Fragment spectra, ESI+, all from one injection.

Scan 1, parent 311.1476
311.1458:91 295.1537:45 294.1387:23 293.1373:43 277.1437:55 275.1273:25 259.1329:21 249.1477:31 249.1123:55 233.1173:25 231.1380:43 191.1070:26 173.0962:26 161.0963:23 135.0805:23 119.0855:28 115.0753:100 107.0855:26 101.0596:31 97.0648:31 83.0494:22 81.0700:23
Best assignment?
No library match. Ranked ion formulas (unconfirmed): C16H23O6+ 0.89. The first would be C16H22O6 as [M+H]+. Assuming C16H23O6+: assigned ions: 293.1373 C16H21O5+, 275.1273 C16H19O4+, 249.1477 C15H21O3+, 249.1123 C14H17O4+, 233.1173 C14H17O3+, 231.1380 C15H19O2+, 191.1070 C12H15O2+, 173.0962 C12H13O+, 161.0963 C11H13O+, 135.0805 C9H11O+, 119.0855 C9H11+, 115.0753 C6H11O2+, 107.0855 C8H11+, 101.0596 C5H9O2+, 97.0648 C6H9O+, 83.0494 C5H7O+, 81.0700 C6H9+. Neutral losses: H2O to 293.1373, 2 H2O to 275.1273. RT = 356 s

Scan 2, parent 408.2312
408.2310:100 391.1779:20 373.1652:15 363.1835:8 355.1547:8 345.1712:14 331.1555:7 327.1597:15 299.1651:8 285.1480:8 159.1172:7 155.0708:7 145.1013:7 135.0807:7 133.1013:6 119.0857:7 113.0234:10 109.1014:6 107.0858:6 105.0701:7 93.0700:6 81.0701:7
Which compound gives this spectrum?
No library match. No confident formula. Fragments with one fitting formula: 159.1172 C12H15+, 155.0708 C8H11O3+, 145.1013 C11H13+, 133.1013 C10H13+, 119.0857 C9H11+, 113.0234 C5H5O3+, 109.1014 C8H13+, 107.0858 C8H11+, 105.0701 C8H9+, 93.0700 C7H9+, 81.0701 C6H9+. RT = 373 s

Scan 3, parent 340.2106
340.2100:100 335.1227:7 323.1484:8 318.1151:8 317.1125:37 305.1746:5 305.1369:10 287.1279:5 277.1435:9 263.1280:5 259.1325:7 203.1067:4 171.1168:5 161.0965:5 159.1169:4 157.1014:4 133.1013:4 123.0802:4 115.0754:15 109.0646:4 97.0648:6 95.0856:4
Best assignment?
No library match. No confident formula. Neutral losses: H2O + NH3 to 305.1746. Fragments with one fitting formula: 171.1168 C13H15+, 159.1169 C12H15+, 157.1014 C12H13+, 133.1013 C10H13+, 95.0856 C7H11+. RT = 359 s

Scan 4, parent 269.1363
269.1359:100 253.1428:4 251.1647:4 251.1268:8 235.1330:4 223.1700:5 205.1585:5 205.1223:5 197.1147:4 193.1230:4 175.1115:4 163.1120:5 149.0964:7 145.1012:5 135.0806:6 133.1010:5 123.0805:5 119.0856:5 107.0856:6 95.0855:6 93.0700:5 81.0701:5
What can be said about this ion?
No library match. Ranked ion formulas (unconfirmed): C14H21O5+ 0.83; C12H22NaO5+ 0.08. Assuming C14H21O5+: peaks explained: 251.1268 C14H19O4+, 205.1223 C13H17O2+, 193.1230 C12H17O2+, 175.1115 C12H15O+, 163.1120 C11H15O+, 149.0964 C10H13O+, 145.1012 C11H13+, 135.0806 C9H11O+, 133.1010 C10H13+, 123.0805 C8H11O+, 119.0856 C9H11+, 107.0856 C8H11+, 95.0855 C7H11+, 93.0700 C7H9+, 81.0701 C6H9+. Neutral losses: H2O to 251.1268. RT = 363 s

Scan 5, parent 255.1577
255.1572:100[C14H23O4+ precursor] 250.9391:5 239.1285:10[C13H19O4+] 237.1488:4[C14H21O3+] 232.9283:9 221.1542:5 221.1185:6[C13H17O3+] 219.1382:5[C14H19O2+] 195.1021:5[C11H15O3+] 179.1070:5[C11H15O2+] 176.9388:4 161.0963:5[C11H13O+] 159.1170:4[C12H15+] 149.0598:4 139.0755:5[C8H11O2+] 135.0804:6[C9H11O+] 133.1012:4[C10H13+] 125.0961:5[C8H13O+] 119.0857:5[C9H11+] 107.0858:8[C8H11+] 95.0857:4[C7H11+] 84.9600:5
Annotation?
Tentative composition C14H23O4+. Another ion of the same compound would help confirm this. Estimated probability 0.84. RT = 365 s

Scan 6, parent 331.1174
316.1567:58 315.1591:100 315.1240:43 297.1470:55 288.1624:44 287.1641:70 287.1295:44[C17H19O4+] 269.1531:81 227.1070:48[C15H15O2+] 213.1270:47[C15H17O+] 203.1067:43[C13H15O2+] 199.1115:44[C14H15O+] 159.1168:43[C12H15+] 157.1014:48[C12H13+] 143.0858:45[C11H11+] 135.0804:55[C9H11O+] 133.1012:45[C10H13+] 123.0804:51[C8H11O+] 107.0854:60[C8H11+] 95.0491:48[C6H7O+] 83.0494:43[C5H7O+] 81.0700:50[C6H9+]
Identity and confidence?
Tentative composition C18H19O6+. Estimated probability 0.60. RT = 348 s

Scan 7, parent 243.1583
243.1574:100[C13H23O4+ precursor] 226.1805:8 221.0338:7 203.0219:11 197.0116:3 185.0125:4 169.0863:4[C9H13O3+] 167.1065:8[C10H15O2+] 149.0960:5[C10H13O+] 141.0546:7[C7H9O3+] 133.1010:3[C10H13+] 123.0803:5[C8H11O+] 121.1015:6[C9H13+] 109.0650:3[C7H9O+] 107.0856:9[C8H11+] 105.0701:4[C8H9+] 99.0442:5[C5H7O2+] 97.0649:5[C6H9O+] 95.0859:4[C7H11+] 93.0701:5[C7H9+] 87.0442:9[C4H7O2+] 81.0700:5[C6H9+]
Which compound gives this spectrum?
Tentative composition C13H23O4+. Estimated probability 0.83. RT = 366 s

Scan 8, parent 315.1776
315.1783:100[C14H28NaO6+ precursor] 299.1485:2[C13H24NaO6+] 298.1088:2 281.1384:4 275.1261:3 255.1575:8[C12H24NaO4+] 253.1437:3 203.1073:2 183.1178:1 157.1020:3[C12H13+] 139.0760:2[C8H11O2+] 133.1018:3[C10H13+] 123.0806:4[C8H11O+] 121.1015:4[C9H13+] 121.0649:3[C8H9O+] 119.0860:2[C9H11+] 109.1015:2[C8H13+] 109.0654:2[C7H9O+] 107.0857:3[C8H11+] 100.0756:1 95.0857:3[C7H11+] 93.0699:2[C7H9+]
Annotation?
Tentative composition C14H28NaO6+. Estimated probability 0.68. RT = 373 s

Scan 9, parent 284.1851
249.1485:28[C15H21O3+] 249.1132:22 243.1138:69 240.1314:28 239.1273:100[C13H19O4+] 221.1176:55[C13H17O3+] 207.1018:25[C12H15O3+] 179.1068:41[C11H15O2+] 163.0752:20 161.0965:20 155.1062:22[C9H15O2+] 137.0964:43[C9H13O+] 133.1013:19[C10H13+] 125.0962:39[C8H13O+] 123.0806:19[C8H11O+] 121.1012:26[C9H13+] 109.0650:21[C7H9O+] 107.0857:24[C8H11+] 105.0701:20[C8H9+] 97.0649:27[C6H9O+] 95.0857:30[C7H11+] 93.0702:23[C7H9+]
Which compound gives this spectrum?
C15H26NO4+; most likely C15H22O4 as [M+NH4]+. No structure assigned. Estimated probability 0.75. RT = 370 s

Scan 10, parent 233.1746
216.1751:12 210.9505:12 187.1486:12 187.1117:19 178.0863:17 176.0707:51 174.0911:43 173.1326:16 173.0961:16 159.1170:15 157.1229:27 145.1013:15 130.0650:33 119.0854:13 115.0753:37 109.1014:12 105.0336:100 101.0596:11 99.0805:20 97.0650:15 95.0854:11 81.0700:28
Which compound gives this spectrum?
Tentative composition C12H25O4+. This spectrum alone may not be enough to confirm it. RT = 371 s

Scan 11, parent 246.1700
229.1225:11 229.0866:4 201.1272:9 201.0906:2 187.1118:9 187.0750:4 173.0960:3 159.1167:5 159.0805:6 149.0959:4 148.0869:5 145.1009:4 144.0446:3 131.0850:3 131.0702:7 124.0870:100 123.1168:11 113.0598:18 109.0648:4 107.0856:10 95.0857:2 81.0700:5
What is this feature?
Tentative composition C12H24NO4+. A better scan would help confirm this. RT = 349 s

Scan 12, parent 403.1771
403.1747:100[C22H27O7+ precursor] 385.1647:14[C22H25O6+] 385.1230:8 357.1693:6[C21H25O5+] 339.1593:7[C21H23O4+] 239.1433:6[C17H19O+] 227.1071:6[C15H15O2+] 211.1118:6[C15H15O+] 201.1269:6[C14H17O+] 195.1174:6[C15H15+] 171.1167:7[C13H15+] 161.0961:7[C11H13O+] 159.1163:7[C12H15+] 150.0768:6 133.1010:6[C10H13+] 123.0803:6[C8H11O+] 119.0854:6[C9H11+] 107.0854:7[C8H11+] 105.0700:11[C8H9+] 97.0649:6[C6H9O+] 95.0855:6[C7H11+] 95.0492:13[C6H7O+]
Best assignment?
Tentative composition C22H27O7+. A better scan would help confirm this. Estimated probability 0.86. RT = 356 s

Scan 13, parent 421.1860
421.1866:100[C22H29O8+ precursor] 405.1924:27 405.1515:24 403.1764:24[C22H27O7+] 387.1828:25 387.1416:23[C21H23O7+] 385.1637:32[C22H25O6+] 359.1483:24[C20H23O6+] 357.1731:35 340.2523:19 311.1642:20[C20H23O3+] 297.1478:21[C19H21O3+] 237.1286:13[C17H17O+] 187.1118:19[C13H15O+] 159.1163:18[C12H15+] 157.1015:13[C12H13+] 145.1012:24[C11H13+] 133.1012:27[C10H13+] 123.0803:18[C8H11O+] 109.0649:22[C7H9O+] 107.0859:23[C8H11+] 90.0551:26
Identity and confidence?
Tentative composition C22H29O8+. Estimated probability 0.86. RT = 362 s

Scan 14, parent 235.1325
235.1315:100[C14H19O3+ precursor] 218.1200:20 217.1729:71 217.1227:25[C14H17O2+] 195.1146:30 189.1275:41[C13H17O+] 189.0912:20[C12H13O2+] 177.0544:32[C10H9O3+] 175.1116:36[C12H15O+] 175.0748:24[C11H11O2+] 161.1323:20[C12H17+] 161.1090:39 161.0958:21[C11H13O+] 157.1010:20[C12H13+] 151.0752:25[C9H11O2+] 147.1167:29[C11H15+] 133.1009:21[C10H13+] 131.0854:19[C10H11+] 129.0910:33[C7H13O2+] 123.0803:27[C8H11O+] 119.0857:36[C9H11+] 105.0698:32[C8H9+]
Identity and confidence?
C14H19O3+; most likely C14H18O3 as [M+H]+. No structure assigned. Estimated probability 0.84. RT = 353 s

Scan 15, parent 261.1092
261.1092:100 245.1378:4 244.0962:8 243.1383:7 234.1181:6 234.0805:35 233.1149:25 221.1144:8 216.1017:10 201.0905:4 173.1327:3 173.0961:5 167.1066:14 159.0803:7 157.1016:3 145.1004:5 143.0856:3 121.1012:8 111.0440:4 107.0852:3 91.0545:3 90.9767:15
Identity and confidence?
Tentative composition C13H18NaO4+. RT = 370 s

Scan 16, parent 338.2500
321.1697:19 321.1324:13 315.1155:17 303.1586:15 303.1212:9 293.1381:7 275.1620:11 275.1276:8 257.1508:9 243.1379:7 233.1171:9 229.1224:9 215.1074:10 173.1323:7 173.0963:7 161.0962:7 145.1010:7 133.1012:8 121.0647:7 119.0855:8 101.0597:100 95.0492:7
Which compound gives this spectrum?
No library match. No confident formula. Fragments with one fitting formula: 173.1323 C13H17+, 145.1010 C11H13+, 133.1012 C10H13+, 119.0855 C9H11+. RT = 368 s

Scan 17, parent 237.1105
237.1106:100[C13H17O4+ precursor] 219.1377:37 191.1062:13[C12H15O2+] 181.0862:21[C10H13O3+] 179.1066:17[C11H15O2+] 177.1273:20 177.0914:14[C11H13O2+] 163.0754:24[C10H11O2+] 161.0959:18[C11H13O+] 159.1168:57[C12H15+] 145.1010:12[C11H13+] 139.0753:16[C8H11O2+] 135.0805:17[C9H11O+] 133.1009:16[C10H13+] 121.1011:17[C9H13+] 121.0647:15[C8H9O+] 119.0855:20[C9H11+] 109.0649:15[C7H9O+] 107.0856:15[C8H11+] 105.0701:16[C8H9+] 93.0702:15[C7H9+] 81.0701:13[C6H9+]
What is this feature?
Tentative composition C13H17O4+. This spectrum alone may not be enough to confirm it. Estimated probability 0.74. RT = 363 s

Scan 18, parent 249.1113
249.1104:100[C12H18NaO4+ precursor] 231.1375:25 231.1022:24 226.9536:22 208.9443:16 203.1429:15 203.1063:25 189.1272:17 189.0910:18[C12H13O2+] 161.0961:22[C11H13O+] 159.1174:14 157.1013:15[C12H13+] 149.0963:21[C10H13O+] 147.0805:16[C10H11O+] 145.1012:15[C11H13+] 137.0597:18[C8H9O2+] 119.0855:19[C9H11+] 115.0752:39[C6H11O2+] 107.0856:18[C8H11+] 105.0699:16[C8H9+] 101.0598:18[C5H9O2+] 93.0700:14[C7H9+]
What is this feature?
C12H18NaO4+; most likely C12H18O4 as [M+Na]+. No structure assigned. Estimated probability 0.81. RT = 364 s

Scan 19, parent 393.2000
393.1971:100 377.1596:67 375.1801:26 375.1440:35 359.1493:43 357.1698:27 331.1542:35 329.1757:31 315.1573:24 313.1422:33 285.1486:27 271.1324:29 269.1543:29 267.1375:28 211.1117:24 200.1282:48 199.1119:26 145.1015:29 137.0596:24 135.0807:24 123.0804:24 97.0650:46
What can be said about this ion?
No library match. No confident formula. Fragments with one fitting formula: 145.1015 C11H13+. RT = 369 s

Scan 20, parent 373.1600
373.1631:100[C19H26NaO6+ precursor] 355.1544:6[C19H24NaO5+] 339.1462:20 333.1311:17 321.1331:10 293.1381:14 199.1116:6[C14H15O+] 193.0860:6[C11H13O3+] 191.1063:7[C12H15O2+] 189.0915:6[C12H13O2+] 181.0862:5[C10H13O3+] 175.0751:6[C11H11O2+] 163.0756:6[C10H11O2+] 157.1016:6[C12H13+] 137.0605:6[C8H9O2+] 135.0803:6[C9H11O+] 130.0865:11 109.1014:13[C8H13+] 107.0856:6[C8H11+] 105.0700:11[C8H9+] 95.0854:6[C7H11+] 95.0494:6[C6H7O+]
Identity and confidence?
Tentative composition C19H26NaO6+. A better scan would help confirm this. Estimated probability 0.73. RT = 350 s

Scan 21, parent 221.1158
221.1161:100[C13H17O3+ precursor] 203.1431:20 203.1052:18 179.1068:12[C11H15O2+] 178.1226:27 177.1274:23[C12H17O+] 175.1118:19[C12H15O+] 174.9852:14 163.0755:20[C10H11O2+] 163.0393:21[C9H7O3+] 161.1326:15 161.0964:22[C11H13O+] 137.0962:18[C9H13O+] 133.1014:14[C10H13+] 121.0649:12[C8H9O+] 119.0858:13[C9H11+] 119.0490:29[C8H7O+] 105.0699:14[C8H9+] 105.0339:15[C7H5O+] 95.0855:10[C7H11+] 91.0542:9[C7H7+] 90.9767:34
Annotation?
Tentative composition C13H17O3+. A better scan would help confirm this. Estimated probability 0.86. RT = 369 s

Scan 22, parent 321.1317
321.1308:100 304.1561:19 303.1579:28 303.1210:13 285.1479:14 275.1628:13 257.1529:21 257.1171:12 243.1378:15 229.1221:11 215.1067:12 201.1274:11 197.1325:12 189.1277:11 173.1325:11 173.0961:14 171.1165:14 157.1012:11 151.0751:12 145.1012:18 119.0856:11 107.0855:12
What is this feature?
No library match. No confident formula. Neutral losses: H2O to 303.1210, CH2O2 + H2O to 257.1171, C6H8O6 to 145.1012. Fragments with one fitting formula: 173.1325 C13H17+, 171.1165 C13H15+, 157.1012 C12H13+, 145.1012 C11H13+, 119.0856 C9H11+, 107.0855 C8H11+. RT = 352 s

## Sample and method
Source given for the study: environmental samples
Instrument: Q Exactive
Preparation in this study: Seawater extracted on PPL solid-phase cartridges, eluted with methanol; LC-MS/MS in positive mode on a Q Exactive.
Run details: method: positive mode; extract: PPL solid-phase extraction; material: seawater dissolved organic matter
Dataset: Marine DOM Hawaii K-Bay Survey
MassIVE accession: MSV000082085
